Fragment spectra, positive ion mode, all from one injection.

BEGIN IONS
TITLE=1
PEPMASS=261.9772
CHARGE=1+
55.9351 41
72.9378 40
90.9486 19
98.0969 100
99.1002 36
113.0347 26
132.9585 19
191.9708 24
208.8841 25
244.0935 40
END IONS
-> Likely inorganic or metal-containing ion. The spectrum may be mixed. It comes off at 195 s. Energy setting: 40.

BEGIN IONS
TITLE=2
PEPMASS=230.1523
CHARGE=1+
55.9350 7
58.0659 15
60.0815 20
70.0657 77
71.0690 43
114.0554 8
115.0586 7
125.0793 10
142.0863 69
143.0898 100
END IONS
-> Small ions: 114.0554 C5H8NO2+, 70.0657 C4H8N+, 60.0815 C3H10N+, 58.0659 C3H8N+. The spectrum may be mixed. It comes off at 195 s. Energy setting: 40.

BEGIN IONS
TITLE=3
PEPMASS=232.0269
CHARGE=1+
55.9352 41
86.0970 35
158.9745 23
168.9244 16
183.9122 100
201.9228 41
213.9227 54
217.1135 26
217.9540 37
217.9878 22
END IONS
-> Likely inorganic or metal-containing ion. The spectrum may be mixed. It comes off at 195 s. Energy setting: 40.

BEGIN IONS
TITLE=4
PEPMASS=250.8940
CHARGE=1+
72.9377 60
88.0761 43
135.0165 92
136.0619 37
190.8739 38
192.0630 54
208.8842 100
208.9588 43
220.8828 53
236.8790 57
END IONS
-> Likely inorganic or metal-containing ion. The spectrum may be mixed. It comes off at 195 s. Energy setting: 40.

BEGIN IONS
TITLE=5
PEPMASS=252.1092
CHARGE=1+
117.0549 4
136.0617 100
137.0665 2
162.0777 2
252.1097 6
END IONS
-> [M+H]+ of C10H13N5O3; best candidate, uncertain: Deoxyadenosine, Nc1ncnc2c1ncn2C1CC(O)C(CO)O1. It comes off at 195 s. Energy setting: 40.
Assigned peaks: 136.0617 C5H6N5+; 252.1097 precursor
Chance of each structure for C10H13N5O3 [M+H]+: Deoxyadenosine, Nc1ncnc2c1ncn2C1CC(O)C(CO)O1: 0.56; 5'-deoxyadenosine, CC1OC(n2cnc3c(N)ncnc32)C(O)C1O: 0.05; something else: 0.39

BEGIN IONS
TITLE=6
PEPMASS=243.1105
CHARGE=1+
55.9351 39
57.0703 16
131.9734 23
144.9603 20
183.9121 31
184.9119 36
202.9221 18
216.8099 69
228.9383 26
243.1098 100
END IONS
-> Ion formula C12H16N2NaO2+; adduct and structure open. Another ion of the same compound would help confirm this. The spectrum may be mixed. It comes off at 196 s. Energy setting: 40.

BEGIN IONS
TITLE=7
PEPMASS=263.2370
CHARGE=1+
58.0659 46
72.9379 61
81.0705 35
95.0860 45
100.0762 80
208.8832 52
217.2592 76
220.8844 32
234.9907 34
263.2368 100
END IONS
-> Small ions: 95.0860 C7H11+, 81.0705 C6H9+, 58.0659 C3H8N+. The spectrum may be mixed. It comes off at 196 s. Energy setting: 40.

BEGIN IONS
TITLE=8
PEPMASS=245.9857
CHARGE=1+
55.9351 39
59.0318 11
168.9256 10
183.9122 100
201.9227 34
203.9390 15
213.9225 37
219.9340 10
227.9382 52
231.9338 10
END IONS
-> Likely inorganic or metal-containing ion. The spectrum may be mixed. It comes off at 196 s. Energy setting: 40.

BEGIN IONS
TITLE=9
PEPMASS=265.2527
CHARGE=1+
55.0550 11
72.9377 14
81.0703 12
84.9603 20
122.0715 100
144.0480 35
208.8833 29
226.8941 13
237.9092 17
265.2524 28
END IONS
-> Ion formula C18H33O+; adduct and structure open. Another ion of the same compound would help confirm this. The spectrum may be mixed. It comes off at 196 s. Energy setting: 40.

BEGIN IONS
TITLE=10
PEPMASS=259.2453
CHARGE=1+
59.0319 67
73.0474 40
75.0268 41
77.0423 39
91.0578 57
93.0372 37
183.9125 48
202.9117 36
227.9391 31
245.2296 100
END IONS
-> No annotation. It comes off at 196 s. Energy setting: 40.

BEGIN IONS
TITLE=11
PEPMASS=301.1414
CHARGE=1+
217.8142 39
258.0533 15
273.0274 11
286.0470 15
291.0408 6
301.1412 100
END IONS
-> Ion formula C16H22NaO4+; adduct and structure open. Another ion of the same compound would help confirm this. It comes off at 196 s. Energy setting: 40.

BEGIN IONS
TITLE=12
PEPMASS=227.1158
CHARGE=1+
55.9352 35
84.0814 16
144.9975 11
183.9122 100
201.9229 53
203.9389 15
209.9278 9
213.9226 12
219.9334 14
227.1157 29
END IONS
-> Ion formula C12H16N2NaO+; adduct and structure open. Another ion of the same compound would help confirm this. Some main peaks are unassigned, so the spectrum may be mixed. The spectrum may be mixed. It comes off at 196 s. Energy setting: 40.

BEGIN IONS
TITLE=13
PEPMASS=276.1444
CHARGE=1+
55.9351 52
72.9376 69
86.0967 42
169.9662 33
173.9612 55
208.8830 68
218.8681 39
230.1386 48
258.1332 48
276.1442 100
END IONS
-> Ion formula C12H22NO6+; adduct and structure open. This scan alone may not settle the call. Some main peaks are unassigned, so the spectrum may be mixed. The spectrum may be mixed. It comes off at 197 s. Energy setting: 40.

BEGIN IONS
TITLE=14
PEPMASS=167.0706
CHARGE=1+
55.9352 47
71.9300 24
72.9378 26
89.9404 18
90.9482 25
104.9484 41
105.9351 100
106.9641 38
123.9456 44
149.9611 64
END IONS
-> Likely inorganic or metal-containing ion. Possibly formed in the source. The spectrum may be mixed. It comes off at 197 s. Energy setting: 40.

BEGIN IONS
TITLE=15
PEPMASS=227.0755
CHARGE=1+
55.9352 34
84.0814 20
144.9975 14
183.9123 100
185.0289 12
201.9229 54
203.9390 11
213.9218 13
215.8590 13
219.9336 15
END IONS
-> Unassigned. The spectrum may be mixed. It comes off at 197 s. Energy setting: 40.

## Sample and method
Sample origin: Triticum aestivum
Instrument: Thermo Q Exactive HF-X Orbitrap
This injection: material: grain; extract: 80% methanol; strain: Zhengmai 7698; method: positive polarity, C18; sample source: wheat grains; cultivar: ZM7698
Dataset: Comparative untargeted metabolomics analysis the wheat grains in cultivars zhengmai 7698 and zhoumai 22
